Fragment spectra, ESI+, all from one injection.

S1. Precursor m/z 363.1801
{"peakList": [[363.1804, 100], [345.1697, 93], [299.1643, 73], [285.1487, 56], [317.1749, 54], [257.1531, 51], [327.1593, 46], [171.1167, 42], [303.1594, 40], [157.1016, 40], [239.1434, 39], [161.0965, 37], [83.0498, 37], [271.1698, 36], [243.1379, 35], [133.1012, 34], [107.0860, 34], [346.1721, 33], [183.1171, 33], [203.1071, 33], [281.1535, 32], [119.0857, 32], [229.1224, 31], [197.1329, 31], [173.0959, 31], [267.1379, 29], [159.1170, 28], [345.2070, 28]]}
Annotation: C20H27O6+; most likely C20H26O6 as [M+H]+. No structure assigned. It comes off at 7.8 min.
Peak assignments: 83.0498 C5H7O+; 107.0860 C8H11+; 119.0857 C9H11+; 133.1012 C10H13+; 157.1016 C12H13+; 159.1170 C12H15+; 161.0965 C11H13O+; 171.1167 C13H15+; 173.0959 C12H13O+; 183.1171 C14H15+; 197.1329 C15H17+; 203.1071 C13H15O2+; 229.1224 C15H17O2+; 239.1434 C17H19O+; 243.1379 C16H19O2+; 267.1379 C18H19O2+ loss of C2H8O4; 271.1698 C18H23O2+ loss of C2H4O4; 285.1487 C18H21O3+ loss of C2H6O3; 299.1643 C19H23O3+ loss of CH2O2 + H2O; 303.1594 C18H23O4+ loss of C2H4O2; 317.1749 C19H25O4+ loss of CH2O2; 327.1593 C20H23O4+ loss of 2 H2O; 363.1804 precursor

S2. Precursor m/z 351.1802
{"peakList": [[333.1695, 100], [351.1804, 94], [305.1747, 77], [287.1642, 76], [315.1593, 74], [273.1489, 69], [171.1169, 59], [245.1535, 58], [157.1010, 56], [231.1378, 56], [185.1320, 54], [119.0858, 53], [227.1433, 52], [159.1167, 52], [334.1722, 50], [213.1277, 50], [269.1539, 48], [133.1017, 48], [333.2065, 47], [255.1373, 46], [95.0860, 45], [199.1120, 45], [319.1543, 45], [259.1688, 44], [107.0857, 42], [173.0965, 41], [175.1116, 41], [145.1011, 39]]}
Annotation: C19H27O6+; most likely C19H26O6 as [M+H]+. No structure assigned. It comes off at 7.9 min.
Peak assignments: 95.0860 C7H11+; 107.0857 C8H11+; 119.0858 C9H11+; 133.1017 C10H13+; 145.1011 C11H13+; 157.1010 C12H13+; 159.1167 C12H15+; 171.1169 C13H15+; 173.0965 C12H13O+; 175.1116 C12H15O+; 199.1120 C14H15O+; 213.1277 C15H17O+; 227.1433 C16H19O+; 231.1378 C15H19O2+; 245.1535 C16H21O2+; 269.1539 C18H21O2+ loss of CH6O4; 273.1489 C17H21O3+ loss of C2H6O3; 287.1642 C18H23O3+ loss of CH2O2 + H2O; 315.1593 C19H23O4+ loss of 2 H2O; 319.1543 C18H23O5+ loss of CH4O; 351.1804 precursor

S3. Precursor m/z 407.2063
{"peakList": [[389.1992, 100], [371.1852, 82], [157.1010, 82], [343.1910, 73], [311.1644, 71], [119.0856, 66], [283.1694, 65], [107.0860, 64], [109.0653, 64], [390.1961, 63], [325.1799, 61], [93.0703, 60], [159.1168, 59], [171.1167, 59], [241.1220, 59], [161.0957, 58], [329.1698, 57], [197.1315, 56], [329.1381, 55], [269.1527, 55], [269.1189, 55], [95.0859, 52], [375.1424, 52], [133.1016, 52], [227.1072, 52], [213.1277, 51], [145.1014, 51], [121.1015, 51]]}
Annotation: C22H31O7+; most likely C22H30O7 as [M+H]+. No structure assigned. Class: Prenol lipids. It comes off at 7.9 min.
Peak assignments: 93.0703 C7H9+; 95.0859 C7H11+; 107.0860 C8H11+; 109.0653 C7H9O+; 119.0856 C9H11+; 121.1015 C9H13+; 133.1016 C10H13+; 145.1014 C11H13+; 157.1010 C12H13+; 159.1168 C12H15+; 161.0957 C11H13O+; 171.1167 C13H15+; 213.1277 C15H17O+; 227.1072 C15H15O2+; 283.1694 C19H23O2+; 311.1644 C20H23O3+ loss of C2H8O4; 343.1910 C21H27O4+ loss of CH2O2 + H2O

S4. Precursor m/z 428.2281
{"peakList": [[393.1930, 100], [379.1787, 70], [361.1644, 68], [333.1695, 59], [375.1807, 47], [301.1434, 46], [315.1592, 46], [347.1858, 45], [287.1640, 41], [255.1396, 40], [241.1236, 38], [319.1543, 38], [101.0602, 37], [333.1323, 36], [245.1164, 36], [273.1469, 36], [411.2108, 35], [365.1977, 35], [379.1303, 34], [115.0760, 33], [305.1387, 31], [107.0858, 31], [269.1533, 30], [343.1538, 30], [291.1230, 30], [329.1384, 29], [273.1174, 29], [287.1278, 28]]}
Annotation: C21H34NO8+; most likely C21H30O8 as [M+NH4]+. No structure assigned. It comes off at 7.9 min.

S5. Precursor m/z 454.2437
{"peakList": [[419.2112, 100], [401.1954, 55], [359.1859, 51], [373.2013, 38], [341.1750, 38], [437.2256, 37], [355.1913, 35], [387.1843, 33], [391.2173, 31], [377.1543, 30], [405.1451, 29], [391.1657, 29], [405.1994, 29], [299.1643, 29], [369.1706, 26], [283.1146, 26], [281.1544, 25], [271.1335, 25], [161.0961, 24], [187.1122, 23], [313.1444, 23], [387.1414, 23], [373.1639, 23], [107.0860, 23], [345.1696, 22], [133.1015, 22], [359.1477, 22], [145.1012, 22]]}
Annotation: C23H36NO8+; most likely C23H32O8 as [M+NH4]+. No structure assigned. It comes off at 8.0 min.

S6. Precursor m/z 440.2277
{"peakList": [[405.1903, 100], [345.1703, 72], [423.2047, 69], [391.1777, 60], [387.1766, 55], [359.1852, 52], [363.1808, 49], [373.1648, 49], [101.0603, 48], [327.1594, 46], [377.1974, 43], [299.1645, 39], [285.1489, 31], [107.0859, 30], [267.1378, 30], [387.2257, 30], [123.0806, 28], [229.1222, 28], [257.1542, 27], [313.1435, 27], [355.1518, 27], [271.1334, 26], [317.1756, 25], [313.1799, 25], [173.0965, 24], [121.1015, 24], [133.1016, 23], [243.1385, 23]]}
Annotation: The ion is C22H34NO8+. It comes off at 8.0 min.
Peak assignments: 101.0603 C5H9O2+; 107.0859 C8H11+; 121.1015 C9H13+; 123.0806 C8H11O+; 133.1016 C10H13+; 173.0965 C12H13O+; 229.1222 C15H17O2+; 243.1385 C16H19O2+; 257.1542 C17H21O2+; 299.1645 C19H23O3+; 313.1435 C19H21O4+; 313.1799 C20H25O3+; 317.1756 C19H25O4+; 327.1594 C20H23O4+; 345.1703 C20H25O5+ loss of C2H9NO3; 363.1808 C20H27O6+ loss of C2H7NO2; 373.1648 C21H25O6+ loss of CH9NO2; 377.1974 C21H29O6+ loss of CH5NO2; 387.2257 C19H33NO7+•

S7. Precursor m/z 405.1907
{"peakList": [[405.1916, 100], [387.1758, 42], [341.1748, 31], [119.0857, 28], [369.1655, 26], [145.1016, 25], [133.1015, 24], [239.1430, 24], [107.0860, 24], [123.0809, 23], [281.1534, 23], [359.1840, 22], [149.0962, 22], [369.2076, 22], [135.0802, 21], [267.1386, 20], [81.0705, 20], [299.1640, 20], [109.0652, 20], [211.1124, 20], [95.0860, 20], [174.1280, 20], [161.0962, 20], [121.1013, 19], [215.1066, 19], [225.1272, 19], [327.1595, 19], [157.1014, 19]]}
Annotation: C22H29O7+; most likely C22H28O7 as [M+H]+. No structure assigned. It comes off at 8.0 min.
Peak assignments: 81.0705 C6H9+; 95.0860 C7H11+; 107.0860 C8H11+; 109.0652 C7H9O+; 119.0857 C9H11+; 121.1013 C9H13+; 123.0809 C8H11O+; 133.1015 C10H13+; 135.0802 C9H11O+; 145.1016 C11H13+; 149.0962 C10H13O+; 157.1014 C12H13+; 161.0962 C11H13O+; 211.1124 C15H15O+; 215.1066 C14H15O2+; 225.1272 C16H17O+; 239.1430 C17H19O+; 267.1386 C18H19O2+; 327.1595 C20H23O4+ loss of C2H6O3; 405.1916 precursor

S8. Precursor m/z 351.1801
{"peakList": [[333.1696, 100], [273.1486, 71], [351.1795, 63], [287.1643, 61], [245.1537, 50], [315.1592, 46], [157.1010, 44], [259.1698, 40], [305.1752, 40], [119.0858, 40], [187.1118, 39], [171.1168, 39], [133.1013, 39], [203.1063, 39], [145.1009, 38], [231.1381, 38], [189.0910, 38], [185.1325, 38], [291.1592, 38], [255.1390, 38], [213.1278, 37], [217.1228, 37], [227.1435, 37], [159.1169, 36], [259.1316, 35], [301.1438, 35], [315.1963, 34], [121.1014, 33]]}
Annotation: C19H27O6+; most likely C19H26O6 as [M+H]+. No structure assigned. It comes off at 8.0 min.
Peak assignments: 119.0858 C9H11+; 121.1014 C9H13+; 133.1013 C10H13+; 145.1009 C11H13+; 157.1010 C12H13+; 159.1169 C12H15+; 171.1168 C13H15+; 185.1325 C14H17+; 187.1118 C13H15O+; 189.0910 C12H13O2+; 213.1278 C15H17O+; 217.1228 C14H17O2+; 227.1435 C16H19O+; 231.1381 C15H19O2+; 245.1537 C16H21O2+; 255.1390 C17H19O2+ loss of C2H8O4; 259.1698 C17H23O2+ loss of C2H4O4; 273.1486 C17H21O3+ loss of C2H6O3; 287.1643 C18H23O3+ loss of CH2O2 + H2O; 291.1592 C17H23O4+ loss of C2H4O2; 301.1438 C18H21O4+ loss of CH6O2; 305.1752 C18H25O4+ loss of CH2O2; 315.1592 C19H23O4+ loss of 2 H2O; 351.1795 precursor

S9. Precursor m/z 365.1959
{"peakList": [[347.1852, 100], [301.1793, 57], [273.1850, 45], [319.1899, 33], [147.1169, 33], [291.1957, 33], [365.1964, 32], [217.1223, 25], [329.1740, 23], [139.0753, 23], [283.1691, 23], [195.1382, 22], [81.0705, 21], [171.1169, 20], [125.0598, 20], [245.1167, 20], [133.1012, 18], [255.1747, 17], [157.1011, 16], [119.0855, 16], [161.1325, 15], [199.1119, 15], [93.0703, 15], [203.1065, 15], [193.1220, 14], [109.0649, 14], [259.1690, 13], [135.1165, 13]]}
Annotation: C20H29O6+; most likely C20H28O6 as [M+H]+. No structure assigned. It comes off at 8.0 min.
Peak assignments: 81.0705 C6H9+; 93.0703 C7H9+; 109.0649 C7H9O+; 119.0855 C9H11+; 125.0598 C7H9O2+; 133.1012 C10H13+; 135.1165 C10H15+; 139.0753 C8H11O2+; 147.1169 C11H15+; 157.1011 C12H13+; 161.1325 C12H17+; 171.1169 C13H15+; 193.1220 C12H17O2+; 195.1382 C12H19O2+; 199.1119 C14H15O+; 203.1065 C13H15O2+; 217.1223 C14H17O2+; 255.1747 C18H23O+; 273.1850 C18H25O2+ loss of C2H4O4; 291.1957 C18H27O3+ loss of C2H2O3; 365.1964 precursor

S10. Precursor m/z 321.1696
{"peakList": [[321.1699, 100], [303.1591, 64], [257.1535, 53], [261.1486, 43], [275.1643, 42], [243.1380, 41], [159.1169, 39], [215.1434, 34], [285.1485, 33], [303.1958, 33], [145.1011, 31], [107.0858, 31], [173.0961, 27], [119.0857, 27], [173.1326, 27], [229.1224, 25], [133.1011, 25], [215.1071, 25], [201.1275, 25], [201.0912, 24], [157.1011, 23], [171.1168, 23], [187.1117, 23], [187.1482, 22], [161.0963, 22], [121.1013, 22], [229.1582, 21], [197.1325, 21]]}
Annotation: C18H25O5+; most likely C18H24O5 as [M+H]+. No structure assigned. It comes off at 8.0 min.
Peak assignments: 107.0858 C8H11+; 119.0857 C9H11+; 121.1013 C9H13+; 133.1011 C10H13+; 145.1011 C11H13+; 157.1011 C12H13+; 159.1169 C12H15+; 161.0963 C11H13O+; 171.1168 C13H15+; 173.0961 C12H13O+; 173.1326 C13H17+; 187.1117 C13H15O+; 187.1482 C14H19+; 197.1325 C15H17+; 201.0912 C13H13O2+; 201.1275 C14H17O+; 215.1071 C14H15O2+; 215.1434 C15H19O+; 229.1224 C15H17O2+ loss of C3H8O3; 243.1380 C16H19O2+ loss of C2H6O3; 257.1535 C17H21O2+ loss of CH2O2 + H2O; 261.1486 C16H21O3+ loss of C2H4O2; 275.1643 C17H23O3+ loss of CH2O2; 285.1485 C18H21O3+ loss of 2 H2O; 321.1699 precursor

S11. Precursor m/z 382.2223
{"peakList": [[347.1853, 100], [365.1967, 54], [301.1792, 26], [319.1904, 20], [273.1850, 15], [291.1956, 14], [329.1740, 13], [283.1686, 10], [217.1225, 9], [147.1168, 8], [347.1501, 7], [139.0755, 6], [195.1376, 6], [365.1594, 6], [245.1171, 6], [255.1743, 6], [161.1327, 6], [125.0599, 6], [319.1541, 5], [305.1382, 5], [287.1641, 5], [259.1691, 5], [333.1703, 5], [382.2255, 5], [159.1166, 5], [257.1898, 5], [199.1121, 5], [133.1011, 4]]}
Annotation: C20H32NO6+; most likely C20H28O6 as [M+NH4]+. No structure assigned. It comes off at 8.1 min.

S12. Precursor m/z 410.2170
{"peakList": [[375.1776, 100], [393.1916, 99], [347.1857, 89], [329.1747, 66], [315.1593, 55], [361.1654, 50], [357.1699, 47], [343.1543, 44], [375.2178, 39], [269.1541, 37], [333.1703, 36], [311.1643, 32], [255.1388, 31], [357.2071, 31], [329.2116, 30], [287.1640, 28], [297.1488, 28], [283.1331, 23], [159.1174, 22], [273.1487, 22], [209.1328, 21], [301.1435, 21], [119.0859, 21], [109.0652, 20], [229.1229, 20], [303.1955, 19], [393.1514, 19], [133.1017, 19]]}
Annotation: C21H32NO7+; most likely C21H28O7 as [M+NH4]+. No structure assigned. It comes off at 8.1 min.
Peak assignments: 109.0652 C7H9O+; 119.0859 C9H11+; 133.1017 C10H13+; 159.1174 C12H15+; 209.1328 C16H17+; 229.1229 C15H17O2+; 269.1541 C18H21O2+; 273.1487 C17H21O3+; 283.1331 C18H19O3+; 297.1488 C19H21O3+; 301.1435 C18H21O4+; 303.1955 C19H27O3+; 311.1643 C20H23O3+ loss of CH9NO4; 315.1593 C19H23O4+ loss of C2H9NO3; 333.1703 C19H25O5+ loss of C2H7NO2; 343.1543 C20H23O5+ loss of CH9NO2; 347.1857 C20H27O5+ loss of CH5NO2; 357.1699 C21H25O5+ loss of 2 H2O + NH3; 361.1654 C20H25O6+ loss of CH7NO; 393.1916 C21H29O7+ loss of NH3

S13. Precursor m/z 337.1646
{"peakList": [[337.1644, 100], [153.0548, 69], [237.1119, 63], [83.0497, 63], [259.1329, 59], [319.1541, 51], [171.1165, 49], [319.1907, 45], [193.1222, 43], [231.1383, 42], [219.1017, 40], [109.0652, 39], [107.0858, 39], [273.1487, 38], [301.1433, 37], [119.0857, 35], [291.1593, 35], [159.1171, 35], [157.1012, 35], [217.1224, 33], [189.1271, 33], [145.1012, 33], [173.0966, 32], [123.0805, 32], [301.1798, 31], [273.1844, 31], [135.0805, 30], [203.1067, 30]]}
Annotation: C18H25O6+; most likely C18H24O6 as [M+H]+. No structure assigned. It comes off at 8.1 min.
Peak assignments: 83.0497 C5H7O+; 107.0858 C8H11+; 109.0652 C7H9O+; 119.0857 C9H11+; 123.0805 C8H11O+; 135.0805 C9H11O+; 145.1012 C11H13+; 153.0548 C8H9O3+; 157.1012 C12H13+; 159.1171 C12H15+; 171.1165 C13H15+; 173.0966 C12H13O+; 189.1271 C13H17O+; 193.1222 C12H17O2+; 203.1067 C13H15O2+; 217.1224 C14H17O2+; 219.1017 C13H15O3+; 231.1383 C15H19O2+; 259.1329 C16H19O3+ loss of C2H6O3; 273.1487 C17H21O3+ loss of CH2O2 + H2O; 291.1593 C17H23O4+ loss of CH2O2; 319.1541 C18H23O5+ loss of H2O; 337.1644 precursor

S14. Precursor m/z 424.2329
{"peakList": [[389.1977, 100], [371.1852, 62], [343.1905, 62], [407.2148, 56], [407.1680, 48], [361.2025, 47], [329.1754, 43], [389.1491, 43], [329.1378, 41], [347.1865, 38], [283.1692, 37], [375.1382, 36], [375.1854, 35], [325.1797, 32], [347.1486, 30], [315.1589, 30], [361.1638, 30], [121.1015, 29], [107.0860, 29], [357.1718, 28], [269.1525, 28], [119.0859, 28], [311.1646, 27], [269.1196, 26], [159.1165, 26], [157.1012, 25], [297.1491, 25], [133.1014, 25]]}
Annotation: C22H34NO7+; most likely C22H30O7 as [M+NH4]+. No structure assigned. It comes off at 8.1 min.

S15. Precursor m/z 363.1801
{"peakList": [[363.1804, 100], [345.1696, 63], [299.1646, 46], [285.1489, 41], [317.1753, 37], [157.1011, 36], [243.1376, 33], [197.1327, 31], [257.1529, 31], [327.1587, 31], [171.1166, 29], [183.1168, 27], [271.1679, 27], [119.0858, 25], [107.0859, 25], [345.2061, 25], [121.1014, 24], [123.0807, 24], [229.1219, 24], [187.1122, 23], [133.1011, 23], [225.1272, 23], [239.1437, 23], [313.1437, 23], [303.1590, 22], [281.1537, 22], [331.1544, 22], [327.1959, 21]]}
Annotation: C20H27O6+; most likely C20H26O6 as [M+H]+. No structure assigned. It comes off at 8.1 min.
Peak assignments: 107.0859 C8H11+; 119.0858 C9H11+; 121.1014 C9H13+; 123.0807 C8H11O+; 133.1011 C10H13+; 157.1011 C12H13+; 171.1166 C13H15+; 183.1168 C14H15+; 187.1122 C13H15O+; 197.1327 C15H17+; 225.1272 C16H17O+; 239.1437 C17H19O+; 281.1537 C19H21O2+ loss of CH6O4; 285.1489 C18H21O3+ loss of C2H6O3; 299.1646 C19H23O3+ loss of CH2O2 + H2O; 313.1437 C19H21O4+ loss of CH6O2; 317.1753 C19H25O4+ loss of CH2O2; 331.1544 C19H23O5+ loss of CH4O; 363.1804 precursor

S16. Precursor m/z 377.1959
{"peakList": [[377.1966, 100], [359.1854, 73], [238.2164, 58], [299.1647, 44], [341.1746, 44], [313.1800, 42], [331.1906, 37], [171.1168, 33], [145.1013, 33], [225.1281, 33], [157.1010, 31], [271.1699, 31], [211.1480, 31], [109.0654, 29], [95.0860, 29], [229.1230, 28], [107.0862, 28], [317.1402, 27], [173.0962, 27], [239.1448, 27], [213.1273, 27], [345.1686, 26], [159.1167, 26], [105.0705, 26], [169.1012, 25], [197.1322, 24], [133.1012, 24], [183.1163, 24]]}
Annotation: C21H29O6+; most likely C21H28O6 as [M+H]+. No structure assigned. Class: Prenol lipids. It comes off at 8.2 min.
Peak assignments: 95.0860 C7H11+; 105.0705 C8H9+; 107.0862 C8H11+; 109.0654 C7H9O+; 133.1012 C10H13+; 145.1013 C11H13+; 157.1010 C12H13+; 159.1167 C12H15+; 169.1012 C13H13+; 171.1168 C13H15+; 173.0962 C12H13O+; 197.1322 C15H17+; 211.1480 C16H19+; 213.1273 C15H17O+; 225.1281 C16H17O+; 229.1230 C15H17O2+; 239.1448 C17H19O+; 271.1699 C18H23O2+; 299.1647 C19H23O3+ loss of C2H6O3; 313.1800 C20H25O3+ loss of CH2O2 + H2O; 317.1402 C18H21O5+ loss of C3H8O; 331.1906 C20H27O4+ loss of CH2O2; 377.1966 precursor

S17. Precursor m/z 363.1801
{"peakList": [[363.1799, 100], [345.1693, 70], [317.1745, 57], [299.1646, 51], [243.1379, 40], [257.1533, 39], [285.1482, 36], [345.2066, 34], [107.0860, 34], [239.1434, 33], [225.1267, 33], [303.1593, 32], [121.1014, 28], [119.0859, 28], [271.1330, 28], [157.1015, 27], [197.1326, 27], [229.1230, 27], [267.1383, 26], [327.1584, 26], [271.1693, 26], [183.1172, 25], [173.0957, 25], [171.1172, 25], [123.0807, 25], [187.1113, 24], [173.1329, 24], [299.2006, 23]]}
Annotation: C20H27O6+; most likely C20H26O6 as [M+H]+. No structure assigned. It comes off at 8.2 min.
Peak assignments: 107.0860 C8H11+; 119.0859 C9H11+; 121.1014 C9H13+; 123.0807 C8H11O+; 157.1015 C12H13+; 171.1172 C13H15+; 173.0957 C12H13O+; 173.1329 C13H17+; 183.1172 C14H15+; 197.1326 C15H17+; 229.1230 C15H17O2+; 239.1434 C17H19O+; 243.1379 C16H19O2+; 267.1383 C18H19O2+ loss of C2H8O4; 271.1330 C17H19O3+ loss of C3H8O3; 271.1693 C18H23O2+ loss of C2H4O4; 299.1646 C19H23O3+ loss of CH2O2 + H2O; 303.1593 C18H23O4+ loss of C2H4O2; 363.1799 precursor

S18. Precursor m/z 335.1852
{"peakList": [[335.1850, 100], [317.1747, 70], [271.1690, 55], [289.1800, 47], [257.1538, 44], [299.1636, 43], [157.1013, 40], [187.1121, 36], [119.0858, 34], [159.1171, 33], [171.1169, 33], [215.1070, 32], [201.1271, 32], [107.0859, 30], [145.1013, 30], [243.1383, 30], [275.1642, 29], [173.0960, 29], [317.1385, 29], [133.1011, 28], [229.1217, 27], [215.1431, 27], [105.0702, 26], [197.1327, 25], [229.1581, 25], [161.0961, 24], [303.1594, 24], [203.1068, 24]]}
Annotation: The ion is C19H27O5+. It comes off at 8.3 min.
Peak assignments: 105.0702 C8H9+; 107.0859 C8H11+; 119.0858 C9H11+; 133.1011 C10H13+; 145.1013 C11H13+; 157.1013 C12H13+; 159.1171 C12H15+; 161.0961 C11H13O+; 171.1169 C13H15+; 173.0960 C12H13O+; 187.1121 C13H15O+; 197.1327 C15H17+; 201.1271 C14H17O+; 203.1068 C13H15O2+; 215.1070 C14H15O2+; 215.1431 C15H19O+; 243.1383 C16H19O2+ loss of C3H8O3; 257.1538 C17H21O2+ loss of C2H6O3; 275.1642 C17H23O3+ loss of C2H4O2; 289.1800 C18H25O3+ loss of CH2O2; 303.1594 C18H23O4+ loss of CH4O; 335.1850 precursor

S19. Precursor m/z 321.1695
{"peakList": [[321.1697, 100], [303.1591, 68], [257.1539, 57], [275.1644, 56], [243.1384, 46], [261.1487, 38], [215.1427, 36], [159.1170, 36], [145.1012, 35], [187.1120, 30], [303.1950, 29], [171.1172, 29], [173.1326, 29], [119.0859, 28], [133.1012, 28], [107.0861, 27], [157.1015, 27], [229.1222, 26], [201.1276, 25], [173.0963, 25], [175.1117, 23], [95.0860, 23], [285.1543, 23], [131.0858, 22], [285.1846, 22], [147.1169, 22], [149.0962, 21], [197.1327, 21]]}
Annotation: C18H25O5+; most likely C18H24O5 as [M+H]+. No structure assigned. It comes off at 8.3 min.
Peak assignments: 95.0860 C7H11+; 107.0861 C8H11+; 119.0859 C9H11+; 131.0858 C10H11+; 133.1012 C10H13+; 145.1012 C11H13+; 147.1169 C11H15+; 149.0962 C10H13O+; 157.1015 C12H13+; 159.1170 C12H15+; 171.1172 C13H15+; 173.0963 C12H13O+; 173.1326 C13H17+; 175.1117 C12H15O+; 187.1120 C13H15O+; 197.1327 C15H17+; 201.1276 C14H17O+; 229.1222 C15H17O2+ loss of C3H8O3; 243.1384 C16H19O2+ loss of C2H6O3; 257.1539 C17H21O2+ loss of CH2O2 + H2O; 261.1487 C16H21O3+ loss of C2H4O2; 275.1644 C17H23O3+ loss of CH2O2; 303.1591 C18H23O4+ loss of H2O; 321.1697 precursor

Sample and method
Source given for the study: environmental samples
Acquired on: Q Exactive
Preparation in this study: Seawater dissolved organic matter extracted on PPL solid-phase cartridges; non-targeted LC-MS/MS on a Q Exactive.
Extract: PPL solid-phase extraction
Material: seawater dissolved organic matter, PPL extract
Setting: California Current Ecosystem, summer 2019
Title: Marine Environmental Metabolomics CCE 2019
